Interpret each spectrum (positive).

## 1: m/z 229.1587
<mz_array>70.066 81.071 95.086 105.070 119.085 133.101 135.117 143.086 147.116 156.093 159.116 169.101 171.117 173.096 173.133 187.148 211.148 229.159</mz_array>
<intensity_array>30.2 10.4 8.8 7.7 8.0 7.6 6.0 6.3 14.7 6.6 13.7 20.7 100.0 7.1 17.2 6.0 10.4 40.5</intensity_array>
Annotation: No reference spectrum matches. No formula scored well. Losses from the precursor: H2O to 211.148. By mass alone: 173.133 C13H17+, 171.117 C13H15+, 169.101 C13H13+, 147.116 C11H15+, 143.086 C11H11+, 135.117 C10H15+, 133.101 C10H13+, 119.085 C9H11+, 105.070 C8H9+, 95.086 C7H11+. Observed at 3.6 min.

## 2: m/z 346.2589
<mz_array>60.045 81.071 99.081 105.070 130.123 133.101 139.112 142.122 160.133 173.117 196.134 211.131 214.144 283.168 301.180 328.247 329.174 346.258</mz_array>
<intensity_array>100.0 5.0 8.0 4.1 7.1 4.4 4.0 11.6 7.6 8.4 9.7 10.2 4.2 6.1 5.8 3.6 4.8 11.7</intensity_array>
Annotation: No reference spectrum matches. No formula scored well. By mass alone: 173.117 C9H17O3+, 160.133 C8H18NO2+, 130.123 C7H16NO+, 99.081 C6H11O+. Observed at 3.7 min.

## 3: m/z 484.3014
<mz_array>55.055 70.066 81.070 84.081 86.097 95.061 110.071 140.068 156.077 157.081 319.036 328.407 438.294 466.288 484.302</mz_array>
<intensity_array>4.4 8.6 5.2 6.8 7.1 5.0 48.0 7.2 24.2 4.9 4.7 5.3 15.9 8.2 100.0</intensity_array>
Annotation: C24H42N3O7+; most likely C24H41N3O7 as [M+H]+. No structure assigned. Class: Carboxylic acids and derivatives. This scan alone may not settle the call. Observed at 3.5 min.
Peak formulas, by exact mass: 55.055 = C4H7+ | 70.066 = C4H8N+ | 81.070 = C6H9+ | 84.081 = C5H10N+ | 86.097 = C5H12N+ | 95.061 = C5H7N2+ | 110.071 = C5H8N3+ | 156.077 = C6H10N3O2+ | 484.302 = C24H42N3O7+ (precursor)

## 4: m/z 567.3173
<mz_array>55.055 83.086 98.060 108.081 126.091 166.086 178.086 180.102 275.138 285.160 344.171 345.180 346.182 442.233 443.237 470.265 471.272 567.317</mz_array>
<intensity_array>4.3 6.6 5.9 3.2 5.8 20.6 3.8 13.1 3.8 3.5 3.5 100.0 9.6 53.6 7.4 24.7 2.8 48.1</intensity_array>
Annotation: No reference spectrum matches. No formula scored well. By mass alone: 126.091 C7H12NO+, 98.060 C5H8NO+, 83.086 C6H11+. Observed at 3.6 min.

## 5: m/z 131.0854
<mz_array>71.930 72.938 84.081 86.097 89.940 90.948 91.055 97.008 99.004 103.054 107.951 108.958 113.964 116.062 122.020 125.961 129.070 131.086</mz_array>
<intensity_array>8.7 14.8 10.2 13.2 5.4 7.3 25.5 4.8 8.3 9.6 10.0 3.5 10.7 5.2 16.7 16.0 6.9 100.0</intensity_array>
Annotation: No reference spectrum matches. No formula scored well. Losses from the precursor: C2H4 to 103.054. By mass alone: 129.070 C10H9+, 103.054 C8H7+, 91.055 C7H7+. Observed at 3.6 min.

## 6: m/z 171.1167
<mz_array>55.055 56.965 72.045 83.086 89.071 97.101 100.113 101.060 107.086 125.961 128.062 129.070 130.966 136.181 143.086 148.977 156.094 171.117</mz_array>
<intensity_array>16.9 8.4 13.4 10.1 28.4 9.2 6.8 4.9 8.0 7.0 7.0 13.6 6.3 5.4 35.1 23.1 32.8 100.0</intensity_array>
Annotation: The ion is C13H15+. This scan alone may not settle the call. Observed at 3.6 min.
Peak formulas, by exact mass: 55.055 = C4H7+ | 83.086 = C6H11+ (C7H4 lost) | 107.086 = C8H11+ (C5H4 lost) | 128.062 = C10H8+• | 129.070 = C10H9+ (C3H6 lost) | 143.086 = C11H11+ (C2H4 lost) | 156.094 = C12H12+• | 171.117 = C13H15+ (precursor)

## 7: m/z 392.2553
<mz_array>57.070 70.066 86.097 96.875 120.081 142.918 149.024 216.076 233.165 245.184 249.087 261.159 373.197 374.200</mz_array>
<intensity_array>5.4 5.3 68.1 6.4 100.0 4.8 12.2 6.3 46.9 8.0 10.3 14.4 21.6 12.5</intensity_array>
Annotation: Tentatively Phe-Leu-Ile, CCC(C)C(NC(=O)C(CC(C)C)NC(=O)C(N)Cc1ccccc1)C(=O)O or a related isomer (C21H33N3O4, [M+H]+). Observed at 3.5 min.
Peak formulas, by exact mass: 57.070 = C4H9+ | 70.066 = C4H8N+ | 86.097 = C5H12N+ | 120.081 = C8H10N+ | 149.024 = C8H5O3+ | 233.165 = C14H21N2O+ | 249.087 = C12H13N2O4+ | 261.159 = C15H21N2O2+

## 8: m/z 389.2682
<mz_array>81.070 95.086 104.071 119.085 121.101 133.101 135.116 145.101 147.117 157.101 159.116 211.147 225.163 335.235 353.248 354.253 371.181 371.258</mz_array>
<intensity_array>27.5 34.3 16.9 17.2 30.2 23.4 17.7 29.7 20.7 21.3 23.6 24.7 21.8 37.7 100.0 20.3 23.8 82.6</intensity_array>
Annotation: The ion is C24H37O4+. Observed at 3.6 min.
Ranked candidates: CC(CCC(=O)O)C1CCC2C3C(=O)C(O)C4CC(O)CCC4(C)C3CCC12C as [M+H-H2O]+ (0.30) | 9(11),(5beta)-Cholenic acid-3alpha-ol-12-one, CC(CCC(=O)O)C1CCC2C3CCC4CC(O)CCC4(C)C3=CC(=O)C12C as [M+H]+ (0.07) | 3beta-Hydroxy-11-oxo-5beta-chol-8-en-24-oic Acid, CC(CCC(=O)O)C1CCC2C3=C(C(=O)CC21C)C1(C)CCC(O)CC1CC3 as [M+H]+ (0.05) | 3,6-Diketocholanic acid, CC(CCC(=O)O)C1CCC2C3CC(=O)C4CC(=O)CCC4(C)C3CCC12C as [M+H]+ (0.04) | other (0.54)
Peak formulas, by exact mass: 81.070 = C6H9+ | 95.086 = C7H11+ | 119.085 = C9H11+ | 121.101 = C9H13+ | 133.101 = C10H13+ | 135.116 = C10H15+ | 145.101 = C11H13+ | 147.117 = C11H15+ | 157.101 = C12H13+ | 159.116 = C12H15+ | 225.163 = C17H21+ | 353.248 = C24H33O2+ (2 H2O lost) | 371.258 = C24H35O3+ (H2O lost)

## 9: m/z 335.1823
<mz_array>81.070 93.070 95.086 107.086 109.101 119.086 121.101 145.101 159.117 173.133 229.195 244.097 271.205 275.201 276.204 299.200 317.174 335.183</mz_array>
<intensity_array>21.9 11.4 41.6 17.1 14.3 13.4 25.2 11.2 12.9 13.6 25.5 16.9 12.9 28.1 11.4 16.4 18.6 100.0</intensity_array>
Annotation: Tentative composition C17H28NaO5+. The call may need more than this one scan. Observed at 3.7 min.
Peak formulas, by exact mass: 81.070 = C6H9+ | 93.070 = C7H9+ | 95.086 = C7H11+ | 107.086 = C8H11+ | 109.101 = C8H13+ | 119.086 = C9H11+ | 121.101 = C9H13+ | 145.101 = C11H13+ | 159.117 = C12H15+ | 173.133 = C13H17+ | 317.174 = C17H26NaO4+ (H2O lost) | 335.183 = C17H28NaO5+ (precursor)

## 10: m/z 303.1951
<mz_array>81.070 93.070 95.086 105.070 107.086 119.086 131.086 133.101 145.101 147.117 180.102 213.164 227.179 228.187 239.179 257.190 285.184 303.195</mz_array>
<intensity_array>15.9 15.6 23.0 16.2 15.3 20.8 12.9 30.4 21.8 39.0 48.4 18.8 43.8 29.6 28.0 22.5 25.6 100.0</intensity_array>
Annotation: The ion is C19H27O3+. Observed at 3.5 min.
Peak formulas, by exact mass: 81.070 = C6H9+ | 93.070 = C7H9+ | 95.086 = C7H11+ | 105.070 = C8H9+ | 107.086 = C8H11+ | 119.086 = C9H11+ | 131.086 = C10H11+ | 133.101 = C10H13+ | 145.101 = C11H13+ | 147.117 = C11H15+ | 213.164 = C16H21+ (C3H6O3 lost) | 227.179 = C17H23+ (C2H4O3 lost) | 228.187 = C17H24+• | 239.179 = C18H23+ (CH2O2 + H2O lost) | 257.190 = C18H25O+ (CH2O2 lost) | 303.195 = C19H27O3+ (precursor)

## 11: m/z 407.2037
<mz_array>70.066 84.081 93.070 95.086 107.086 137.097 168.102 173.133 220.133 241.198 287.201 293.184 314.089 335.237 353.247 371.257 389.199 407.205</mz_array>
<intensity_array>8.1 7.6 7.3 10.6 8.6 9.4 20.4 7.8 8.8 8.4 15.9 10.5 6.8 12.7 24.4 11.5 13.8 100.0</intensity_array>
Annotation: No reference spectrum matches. No formula scored well. By mass alone: 168.102 C9H14NO2+, 137.097 C9H13O+, 107.086 C8H11+, 95.086 C7H11+, 93.070 C7H9+, 84.081 C5H10N+. Observed at 3.5 min.

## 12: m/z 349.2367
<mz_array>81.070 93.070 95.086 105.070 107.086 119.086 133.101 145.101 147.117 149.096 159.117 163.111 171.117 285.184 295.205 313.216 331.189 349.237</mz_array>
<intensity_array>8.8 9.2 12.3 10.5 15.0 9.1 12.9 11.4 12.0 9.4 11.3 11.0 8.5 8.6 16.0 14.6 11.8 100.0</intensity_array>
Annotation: Tentatively Alfadolone, CC12CC(=O)C3C(CCC4CC(O)CCC43C)C1CCC2C(=O)CO or a related isomer (C21H32O4, [M+H]+). Observed at 3.6 min.
Ranked candidates for C21H32O4 [M+H]+: Alfadolone, CC12CC(=O)C3C(CCC4CC(O)CCC43C)C1CCC2C(=O)CO (0.28) | CC(=O)C1(O)CCC2C3CCC4CC(O)CCC4(C)C3C(=O)CC21C (0.20) | CC(=O)C1CCC2C3CCC4CC(O)C(O)CC4(C)C3C(=O)CC12C (0.07) | other (0.45)
Peak formulas, by exact mass: 81.070 = C6H9+ | 93.070 = C7H9+ | 95.086 = C7H11+ | 105.070 = C8H9+ | 107.086 = C8H11+ | 119.086 = C9H11+ | 133.101 = C10H13+ | 145.101 = C11H13+ | 147.117 = C11H15+ | 149.096 = C10H13O+ | 159.117 = C12H15+ | 163.111 = C11H15O+ | 171.117 = C13H15+ | 285.184 = C19H25O2+ (C2H8O2 lost) | 295.205 = C21H27O+ (3 H2O lost) | 313.216 = C21H29O2+ (2 H2O lost) | 349.237 = C21H33O4+ (precursor)

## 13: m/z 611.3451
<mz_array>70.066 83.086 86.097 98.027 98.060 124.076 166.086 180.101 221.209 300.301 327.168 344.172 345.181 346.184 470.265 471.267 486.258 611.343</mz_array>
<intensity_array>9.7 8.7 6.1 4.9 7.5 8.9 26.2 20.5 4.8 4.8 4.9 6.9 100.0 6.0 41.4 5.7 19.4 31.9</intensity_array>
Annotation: C33H47N4O7+; most likely C33H46N4O7 as [M+H]+. No structure assigned. Class: Tetrapyrroles and derivatives. Observed at 3.5 min.
Ranked candidates for C33H46N4O7 [M+H]+: CCC1C(C=C2NC(Cc3[nH]c(CC4NC(=O)C(C(C)O)=C4C)c(C)c3CCC(=O)O)=C(CCC(=O)O)C2C)NC(=O)C1C (0.09) | CCC1C(CC2=NC(Cc3[nH]c(CC4NC(=O)C(CCO)=C4C)c(C)c3CCC(=O)O)C(CCC(=O)O)=C2C)NC(=O)C1C (in silico) (0.07) | CCC1=C(C)C(Cc2[nH]c(Cc3[nH]c(CC4NC(=O)C(C)C4CCO)c(C)c3CCC(=O)O)c(CCC(=O)O)c2C)NC1=O (in silico) (0.04) | other (0.80)
Peak formulas, by exact mass: 70.066 = C4H8N+ | 83.086 = C6H11+ | 86.097 = C5H12N+ | 98.060 = C5H8NO+ | 124.076 = C7H10NO+ | 166.086 = C9H12NO2+ | 180.101 = C8H12N4O+• | 300.301 = C17H38N3O+ | 344.172 = C16H26NO7+ | 345.181 = C19H25N2O4+ | 470.265 = C26H36N3O5+ | 611.343 = C33H47N4O7+ (precursor)

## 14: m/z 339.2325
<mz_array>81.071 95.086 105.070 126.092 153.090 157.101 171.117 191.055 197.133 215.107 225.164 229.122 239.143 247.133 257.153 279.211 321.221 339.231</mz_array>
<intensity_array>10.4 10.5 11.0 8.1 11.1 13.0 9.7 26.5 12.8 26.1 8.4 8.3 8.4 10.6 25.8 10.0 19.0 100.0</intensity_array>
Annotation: The ion is C23H31O2+. This scan alone may not settle the call. Observed at 3.6 min.
Ranked candidates for C23H34O4 [M+H-2H2O]+: Calcitroate, C=C1C(=CC=C2CCCC3(C)C2CCC3C(C)CC(=O)O)CC(O)CC1O (0.26) | CC(CC(=O)O)C1CCC2C3C(=O)CC4CC(=O)CCC4(C)C3CCC12C (0.10) | CC12CCC(O)CC1CCC1C2CC(O)C2(C)C(C3=CC(=O)OC3)CCC12 (0.03) | other (0.61)
Peak formulas, by exact mass: 81.071 = C6H9+ | 95.086 = C7H11+ | 105.070 = C8H9+ | 153.090 = C9H13O2+ | 157.101 = C12H13+ | 171.117 = C13H15+ | 197.133 = C15H17+ | 215.107 = C14H15O2+ | 225.164 = C17H21+ | 229.122 = C15H17O2+ | 239.143 = C17H19O+ | 257.153 = C17H21O2+ (C6H10 lost) | 279.211 = C21H27+ (C2H4O2 lost) | 321.221 = C23H29O+ (H2O lost) | 339.231 = C23H31O2+ (precursor)

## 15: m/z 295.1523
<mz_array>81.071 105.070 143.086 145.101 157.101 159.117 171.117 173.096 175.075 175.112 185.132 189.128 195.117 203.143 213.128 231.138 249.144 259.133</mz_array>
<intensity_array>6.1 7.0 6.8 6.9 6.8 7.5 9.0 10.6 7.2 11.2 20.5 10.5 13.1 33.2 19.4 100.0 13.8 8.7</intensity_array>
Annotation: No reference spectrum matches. No formula scored well. Losses from the precursor: CH2O2 + H2O to 231.138. By mass alone: 171.117 C13H15+, 159.117 C12H15+, 157.101 C12H13+, 145.101 C11H13+, 143.086 C11H11+, 105.070 C8H9+, 81.071 C6H9+. Observed at 3.5 min.

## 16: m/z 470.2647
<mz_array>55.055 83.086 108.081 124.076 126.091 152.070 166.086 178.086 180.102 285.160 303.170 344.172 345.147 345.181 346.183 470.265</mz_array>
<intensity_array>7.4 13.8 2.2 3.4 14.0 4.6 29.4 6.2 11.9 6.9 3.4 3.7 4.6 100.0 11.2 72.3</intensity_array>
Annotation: Tentative composition C26H36N3O5+. Possibly formed in the source. Observed at 3.6 min.
Peak formulas, by exact mass: 55.055 = C4H7+ | 83.086 = C6H11+ | 126.091 = C7H12NO+ | 152.070 = C8H10NO2+ | 166.086 = C9H12NO2+ | 178.086 = C10H12NO2+ | 180.102 = C10H14NO2+ | 285.160 = C17H21N2O2+ | 345.181 = C19H25N2O4+ | 470.265 = C26H36N3O5+ (precursor)

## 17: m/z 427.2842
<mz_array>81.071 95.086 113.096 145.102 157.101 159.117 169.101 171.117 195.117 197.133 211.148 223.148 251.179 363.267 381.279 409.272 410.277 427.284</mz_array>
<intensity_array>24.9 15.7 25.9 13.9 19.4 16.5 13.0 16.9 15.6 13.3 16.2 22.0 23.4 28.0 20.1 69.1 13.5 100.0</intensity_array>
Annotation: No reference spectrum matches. No formula scored well. Losses from the precursor: CH2O2 to 381.279. By mass alone: 171.117 C13H15+, 169.101 C13H13+, 159.117 C12H15+, 157.101 C12H13+, 145.102 C11H13+, 113.096 C7H13O+, 95.086 C7H11+, 81.071 C6H9+. Observed at 3.5 min.

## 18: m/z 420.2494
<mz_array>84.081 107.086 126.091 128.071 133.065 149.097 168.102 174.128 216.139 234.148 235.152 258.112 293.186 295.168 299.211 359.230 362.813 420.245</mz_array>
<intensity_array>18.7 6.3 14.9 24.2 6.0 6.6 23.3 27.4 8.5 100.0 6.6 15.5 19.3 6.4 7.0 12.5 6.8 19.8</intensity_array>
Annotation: Tentative composition C22H34N3O5+. Observed at 3.6 min.
Peak formulas, by exact mass: 84.081 = C5H10N+ | 107.086 = C8H11+ | 126.091 = C7H12NO+ | 128.071 = C6H10NO2+ | 133.065 = C9H9O+ | 149.097 = C10H13O+ | 168.102 = C9H14NO2+ | 174.128 = C12H16N+ | 216.139 = C14H18NO+ | 234.148 = C14H20NO2+ | 258.112 = C15H16NO3+ | 293.186 = C16H25N2O3+ | 299.211 = C19H27N2O+ | 420.245 = C22H34N3O5+ (precursor)

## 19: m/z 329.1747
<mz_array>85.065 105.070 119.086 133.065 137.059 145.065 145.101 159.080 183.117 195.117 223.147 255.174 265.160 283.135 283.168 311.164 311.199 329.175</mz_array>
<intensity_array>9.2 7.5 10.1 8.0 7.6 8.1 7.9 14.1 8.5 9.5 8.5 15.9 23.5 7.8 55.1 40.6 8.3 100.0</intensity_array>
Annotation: The ion is C20H25O4+. Observed at 3.4 min.
Peak formulas, by exact mass: 85.065 = C5H9O+ | 105.070 = C8H9+ | 119.086 = C9H11+ | 133.065 = C9H9O+ | 137.059 = C8H9O2+ | 145.065 = C10H9O+ | 145.101 = C11H13+ | 159.080 = C11H11O+ | 183.117 = C14H15+ | 195.117 = C15H15+ | 255.174 = C18H23O+ (C2H2O3 lost) | 265.160 = C19H21O+ (CH2O2 + H2O lost) | 311.164 = C20H23O3+ (H2O lost) | 329.175 = C20H25O4+ (precursor)

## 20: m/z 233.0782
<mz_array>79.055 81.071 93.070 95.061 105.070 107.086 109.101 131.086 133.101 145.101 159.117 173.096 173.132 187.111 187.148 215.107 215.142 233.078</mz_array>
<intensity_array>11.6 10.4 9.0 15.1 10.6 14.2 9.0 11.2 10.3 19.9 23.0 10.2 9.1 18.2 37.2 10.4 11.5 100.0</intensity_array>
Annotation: C11H14NaO4+; most likely C11H14O4 as [M+Na]+. No structure assigned. Observed at 3.4 min.

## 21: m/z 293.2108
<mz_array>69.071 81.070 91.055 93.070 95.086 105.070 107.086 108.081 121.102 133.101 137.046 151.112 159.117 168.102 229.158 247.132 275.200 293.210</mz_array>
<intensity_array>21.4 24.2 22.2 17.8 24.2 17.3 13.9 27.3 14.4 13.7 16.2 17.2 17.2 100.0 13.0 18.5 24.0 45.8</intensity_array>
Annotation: The ion is C18H29O3+. Observed at 3.4 min.
Peak formulas, by exact mass: 69.071 = C5H9+ | 81.070 = C6H9+ | 91.055 = C7H7+ | 93.070 = C7H9+ | 95.086 = C7H11+ | 105.070 = C8H9+ | 107.086 = C8H11+ | 121.102 = C9H13+ | 133.101 = C10H13+ | 151.112 = C10H15O+ | 159.117 = C12H15+ | 229.158 = C16H21O+ (C2H8O2 lost) | 275.200 = C18H27O2+ (H2O lost) | 293.210 = C18H29O3+ (precursor)

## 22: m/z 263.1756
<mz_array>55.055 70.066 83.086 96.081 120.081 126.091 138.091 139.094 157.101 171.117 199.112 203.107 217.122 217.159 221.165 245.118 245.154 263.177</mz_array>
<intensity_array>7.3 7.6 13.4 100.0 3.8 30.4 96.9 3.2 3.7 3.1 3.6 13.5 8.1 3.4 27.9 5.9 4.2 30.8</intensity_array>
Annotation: Tentative composition C15H23N2O2+. Observed at 3.5 min.
Peak formulas, by exact mass: 55.055 = C4H7+ | 70.066 = C4H8N+ | 83.086 = C6H11+ | 96.081 = C6H10N+ | 126.091 = C7H12NO+ | 138.091 = C8H12NO+ | 203.107 = C13H15O2+ (C2H8N2 lost) | 217.122 = C14H17O2+ (CH6N2 lost) | 221.165 = C13H21N2O+ (C2H2O lost) | 263.177 = C15H23N2O2+ (precursor)

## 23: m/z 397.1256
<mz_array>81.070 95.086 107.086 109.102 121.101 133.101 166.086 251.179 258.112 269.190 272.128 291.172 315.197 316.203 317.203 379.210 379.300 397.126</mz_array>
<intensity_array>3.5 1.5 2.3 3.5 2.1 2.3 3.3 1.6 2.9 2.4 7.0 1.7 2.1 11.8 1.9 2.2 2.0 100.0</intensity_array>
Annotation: Tentative composition C20H22NaO7+. Observed at 3.7 min.

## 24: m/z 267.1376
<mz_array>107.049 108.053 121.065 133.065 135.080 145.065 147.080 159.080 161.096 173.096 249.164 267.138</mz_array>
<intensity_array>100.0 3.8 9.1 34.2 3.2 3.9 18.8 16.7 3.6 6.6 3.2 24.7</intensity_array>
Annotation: C18H19O2+; most likely C18H18O2 as [M+H]+. No structure assigned. Observed at 3.7 min.
Ranked candidates for C18H18O2 [M+H]+: 4b,5,6,10b,11,12-hexahydrochrysene-2,8-diol, Oc1ccc2c(c1)CCC1c3ccc(O)cc3CCC21 (0.08) | Oc1ccc2c(c1)CCC1(C2)Cc2ccc(O)cc2C1 (0.05) | Oc1ccc2c(c1)CC1(CC2)Cc2ccc(O)cc2C1 (0.04) | other (0.83)
Peak formulas, by exact mass: 107.049 = C7H7O+ | 121.065 = C8H9O+ | 133.065 = C9H9O+ | 147.080 = C10H11O+ | 159.080 = C11H11O+ | 173.096 = C12H13O+ (C6H6O lost) | 267.138 = C18H19O2+ (precursor)

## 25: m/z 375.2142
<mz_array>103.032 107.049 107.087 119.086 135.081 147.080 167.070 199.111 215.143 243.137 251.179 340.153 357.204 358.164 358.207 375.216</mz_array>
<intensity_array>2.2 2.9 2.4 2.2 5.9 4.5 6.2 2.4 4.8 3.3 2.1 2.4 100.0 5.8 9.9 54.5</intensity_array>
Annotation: Tentatively Prostaglandin E2, CCCCCC(O)C=CC1C(O)CC(=O)C1CC=CCCCC(=O)O or a related isomer (C20H32O5, [M+Na]+). Observed at 3.5 min.
Ranked candidates for C20H32O5 [M+Na]+: Prostaglandin E2, CCCCCC(O)C=CC1C(O)CC(=O)C1CC=CCCCC(=O)O (0.37) | PGI2, CCCCCC(O)C=CC1C(O)CC2OC(=CCCCC(=O)O)CC21 (0.27) | Prostaglandin H2, CCCCCC(O)C=CC1C2CC(OO2)C1CC=CCCCC(=O)O (0.08) | other (0.28)
Peak formulas, by exact mass: 135.081 = C9H11O+ | 147.080 = C10H11O+ | 167.070 = C9H11O3+ | 215.143 = C15H19O+ | 357.204 = C20H30NaO4+ (H2O lost) | 375.216 = C20H32NaO5+ (precursor)

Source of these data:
Species: Rattus norvegicus
Instrument: Q Exactive
Study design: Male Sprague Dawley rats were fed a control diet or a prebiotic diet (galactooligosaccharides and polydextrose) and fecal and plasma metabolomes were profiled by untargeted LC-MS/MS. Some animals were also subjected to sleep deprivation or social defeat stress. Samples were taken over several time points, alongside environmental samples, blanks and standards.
This injection: method: C18 reverse phase, positive mode, Q Exactive; strain: Sprague Dawley; extract: methanol-water methanol-water (1:1); latitude and longitude as deposited: 42.06 N, 87.67 W; time: time point 2; treatment: prebiotic diet (GOS and polydextrose); material: feces
Data set: ONR Primary - Stool and Plasma
MassIVE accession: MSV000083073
